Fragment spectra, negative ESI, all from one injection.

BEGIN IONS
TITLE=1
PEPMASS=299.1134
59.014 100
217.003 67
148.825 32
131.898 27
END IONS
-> Best ion formula, uncertain: C14H19O7-. The spectrum may be mixed. It comes off at 21.1 min. CE 30.

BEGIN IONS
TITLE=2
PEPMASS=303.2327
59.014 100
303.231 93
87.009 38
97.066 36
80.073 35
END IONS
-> Ion C20H31O2-, likely [M-H]- of C20H32O2; structure open. Class: Prenol lipids. Estimated probability 0.79. The spectrum may be mixed. It comes off at 21.1 min. CE 30.
Annotated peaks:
- 303.231 C20H31O2- (precursor)
- 97.066 C6H9O-
- 59.014 C2H3O2-

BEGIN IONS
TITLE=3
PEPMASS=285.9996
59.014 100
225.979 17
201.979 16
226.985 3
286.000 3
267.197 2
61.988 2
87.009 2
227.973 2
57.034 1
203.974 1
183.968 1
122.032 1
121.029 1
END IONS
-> Losses from the precursor: C2H4O2 to 225.979. Ranked ion formulas (unconfirmed): C6H10ClN3O6P- (78% of fragment height); C7H10Cl2N3O5- (82% of fragment height); C5H10N3O7P2- (78% of fragment height). It comes off at 21.1 min. CE 30.

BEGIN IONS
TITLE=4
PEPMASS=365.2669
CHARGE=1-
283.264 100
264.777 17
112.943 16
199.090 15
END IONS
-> Best ion formula, uncertain: C20H38NaO4-. Another ion of the same compound would help confirm this. Estimated probability 0.76. It comes off at 21.1 min. CE 30.
Annotated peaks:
- 283.264 C18H35O2- (C2H3NaO2 lost)

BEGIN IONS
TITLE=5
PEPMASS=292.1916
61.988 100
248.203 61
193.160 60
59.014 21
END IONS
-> Composition C17H26NO3-; not identified further. This scan alone may not settle the call. Estimated probability 0.91. The spectrum may be mixed. It comes off at 21.1 min. CE 30.
Annotated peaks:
- 248.203 C16H26NO- (CO2 lost)
- 193.160 C13H21O- (C4H5NO2 lost)
- 59.014 C2H3O2-

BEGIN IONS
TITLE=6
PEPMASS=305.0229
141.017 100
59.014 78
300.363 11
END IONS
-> Likely salt cluster ion: C8H12O8Na3-. This scan alone may not settle the call. Estimated probability 0.94. The spectrum may be mixed. It comes off at 21.1 min. CE 30.

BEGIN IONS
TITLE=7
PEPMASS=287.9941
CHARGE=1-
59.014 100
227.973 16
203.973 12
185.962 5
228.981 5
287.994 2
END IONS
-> Losses from the precursor: C2H4O2 to 227.973. Ranked ion formulas (unconfirmed): C8H8N3O5P2- (90% of fragment height). It comes off at 21.1 min. CE 30.

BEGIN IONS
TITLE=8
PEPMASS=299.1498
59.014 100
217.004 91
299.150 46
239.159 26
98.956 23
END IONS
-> Composition C15H23O6-; not identified further. This scan alone may not settle the call. The spectrum may be mixed. It comes off at 21.1 min. CE 30.

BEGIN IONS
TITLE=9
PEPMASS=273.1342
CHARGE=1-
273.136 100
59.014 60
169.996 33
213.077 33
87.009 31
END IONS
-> Best ion formula, uncertain: C13H21O6-. Estimated probability 0.89. It comes off at 21.1 min. CE 30.
Annotated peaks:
- 273.136 C13H21O6- (precursor)
- 213.077 C10H13O5- (C3H8O lost)
- 87.009 C3H3O3-
- 59.014 C2H3O2-

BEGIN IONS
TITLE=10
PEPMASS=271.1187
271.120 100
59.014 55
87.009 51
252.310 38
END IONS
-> Composition C13H19O6-; not identified further. This scan alone may not settle the call. Estimated probability 0.97. The spectrum may be mixed. It comes off at 21.1 min. CE 30.
Annotated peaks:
- 271.120 C13H19O6- (precursor)
- 87.009 C3H3O3-
- 59.014 C2H3O2-

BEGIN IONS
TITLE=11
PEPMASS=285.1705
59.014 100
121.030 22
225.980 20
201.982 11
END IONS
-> Best ion formula, uncertain: C15H25O5-. Estimated probability 0.53. The spectrum may be mixed. It comes off at 21.1 min. CE 30.
Annotated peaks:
- 121.030 C7H5O2-
- 59.014 C2H3O2-

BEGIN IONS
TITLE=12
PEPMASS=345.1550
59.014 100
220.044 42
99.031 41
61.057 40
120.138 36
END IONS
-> Best ion formula, uncertain: C16H25O8-. It comes off at 21.1 min. CE 30.

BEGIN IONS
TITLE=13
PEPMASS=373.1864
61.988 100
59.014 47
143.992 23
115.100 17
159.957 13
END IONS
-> Best ion formula, uncertain: C18H29O8-. This scan alone may not settle the call. Some main peaks are unassigned, so the spectrum may be mixed. The spectrum may be mixed. It comes off at 21.1 min. CE 30.

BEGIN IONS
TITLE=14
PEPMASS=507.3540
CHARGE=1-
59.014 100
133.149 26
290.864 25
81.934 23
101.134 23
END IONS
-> Ranked ion formulas (unconfirmed): C26H51O9- (50% of fragment height). It comes off at 21.1 min. CE 30.

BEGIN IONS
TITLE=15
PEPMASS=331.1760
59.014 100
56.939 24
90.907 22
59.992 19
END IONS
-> Best ion formula, uncertain: C16H27O7-. Estimated probability 0.54. The spectrum may be mixed. It comes off at 21.1 min. CE 30.
Annotated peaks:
- 59.014 C2H3O2-

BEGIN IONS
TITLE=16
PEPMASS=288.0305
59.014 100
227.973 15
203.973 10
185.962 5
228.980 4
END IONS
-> Ranked ion formulas (unconfirmed): C7H15NO7PS- (90% of fragment height). The spectrum may be mixed. It comes off at 21.1 min. CE 30.

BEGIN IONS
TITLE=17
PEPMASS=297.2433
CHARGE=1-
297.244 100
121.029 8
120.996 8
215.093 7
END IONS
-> Best ion formula, uncertain: C18H33O3-. This scan alone may not settle the call. It comes off at 21.1 min. CE 30.

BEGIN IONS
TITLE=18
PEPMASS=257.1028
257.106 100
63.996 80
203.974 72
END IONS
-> Best ion formula, uncertain: C12H17O6-. This scan alone may not settle the call. Estimated probability 0.80. The spectrum may be mixed. It comes off at 21.1 min. CE 30.
Annotated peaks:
- 63.996 C4O-•

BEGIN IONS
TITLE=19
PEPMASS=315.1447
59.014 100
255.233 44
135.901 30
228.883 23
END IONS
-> Best ion formula, uncertain: C15H23O7-. Another ion of the same compound would help confirm this. Estimated probability 0.90. It comes off at 21.1 min. CE 30.
Annotated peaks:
- 59.014 C2H3O2-

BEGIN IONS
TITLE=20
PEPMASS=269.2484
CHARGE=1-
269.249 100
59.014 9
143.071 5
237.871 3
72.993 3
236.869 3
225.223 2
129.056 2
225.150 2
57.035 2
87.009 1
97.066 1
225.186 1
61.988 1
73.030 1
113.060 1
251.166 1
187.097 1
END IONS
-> Composition C17H33O2-; not identified further. The spectrum may be mixed. It comes off at 21.1 min. CE 30.

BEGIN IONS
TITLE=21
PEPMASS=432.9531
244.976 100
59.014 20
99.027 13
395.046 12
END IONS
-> Reads as inorganic or metal-containing ion. This scan alone may not settle the call. Estimated probability 0.78. It comes off at 21.1 min. CE 30.

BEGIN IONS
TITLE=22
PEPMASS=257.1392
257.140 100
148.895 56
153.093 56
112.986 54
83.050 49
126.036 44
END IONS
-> Composition C13H21O5-; not identified further. This scan alone may not settle the call. The spectrum may be mixed. It comes off at 21.1 min. CE 30.

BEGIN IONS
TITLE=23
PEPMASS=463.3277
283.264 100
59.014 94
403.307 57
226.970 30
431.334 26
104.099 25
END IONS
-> Best ion formula, uncertain: C24H47O8-. This scan alone may not settle the call. Estimated probability 0.77. It comes off at 21.1 min. CE 30.
Annotated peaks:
- 403.307 C22H43O6- (C2H4O2 lost)
- 283.264 C18H35O2-
- 59.014 C2H3O2-

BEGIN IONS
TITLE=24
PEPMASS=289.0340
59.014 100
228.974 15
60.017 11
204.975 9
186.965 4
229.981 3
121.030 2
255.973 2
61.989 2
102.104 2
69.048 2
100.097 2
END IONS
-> Ranked ion formulas (unconfirmed): C9H10ClN4O5- (40% of fragment height). The spectrum may be mixed. It comes off at 21.1 min. CE 30.

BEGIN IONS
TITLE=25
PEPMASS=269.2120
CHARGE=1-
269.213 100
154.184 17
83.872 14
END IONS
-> Composition C16H29O3-; not identified further. This scan alone may not settle the call. The spectrum may be mixed. It comes off at 21.2 min. CE 30.

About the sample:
Species: Caenorhabditis elegans
Acquired on: Thermo Orbitrap ID-X Tribrid
Time: day 1 adult
Method: negative mode lipidomics, C18
Genotype: osm-8(dr170) mutant
Medium: NGM plates with OP50, 51 mM NaCl
Material: whole worms (day 1 adults)
Sample: sample source: C.Elegans tissue
Data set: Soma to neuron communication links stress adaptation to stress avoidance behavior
